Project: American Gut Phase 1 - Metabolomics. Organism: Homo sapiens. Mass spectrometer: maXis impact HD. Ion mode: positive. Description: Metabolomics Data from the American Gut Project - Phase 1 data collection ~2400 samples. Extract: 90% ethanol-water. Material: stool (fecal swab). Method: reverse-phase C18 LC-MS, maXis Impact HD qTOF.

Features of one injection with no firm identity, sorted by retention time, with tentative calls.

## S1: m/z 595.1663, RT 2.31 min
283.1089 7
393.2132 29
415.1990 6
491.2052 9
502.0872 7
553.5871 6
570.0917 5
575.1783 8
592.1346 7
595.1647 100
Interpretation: Tentative composition C27H31O15+. A better scan would help confirm this.

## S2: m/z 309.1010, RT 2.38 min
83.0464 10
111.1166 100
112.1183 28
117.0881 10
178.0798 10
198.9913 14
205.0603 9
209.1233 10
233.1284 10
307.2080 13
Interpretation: Low-mass fragments fit 111.1166 C8H15+. Candidate ion formulas, none certain: C13H17N4O3S+ 0.13.

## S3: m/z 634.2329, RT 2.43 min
419.2199 7
437.2359 73
438.2335 12
491.2438 30
492.2555 10
519.2358 28
537.2502 21 C32H33N4O4+ (loss of H3NO3S)
617.2064 100 C32H33N4O7S+ (loss of NH3)
618.2117 30
619.2087 10
Interpretation: Tentative composition C32H36N5O7S+. (p = 0.58)

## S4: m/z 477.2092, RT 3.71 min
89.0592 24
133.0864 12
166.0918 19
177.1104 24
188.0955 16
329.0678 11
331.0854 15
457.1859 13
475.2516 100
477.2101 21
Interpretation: Low-mass fragments fit 133.0864 C6H13O3+, 89.0592 C4H9O2+.

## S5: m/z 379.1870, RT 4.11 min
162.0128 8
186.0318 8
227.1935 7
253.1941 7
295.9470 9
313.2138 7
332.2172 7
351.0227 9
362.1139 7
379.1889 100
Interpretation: Ion formula C22H28NaO4+; adduct and structure open. Another ion of the same compound would help confirm this.
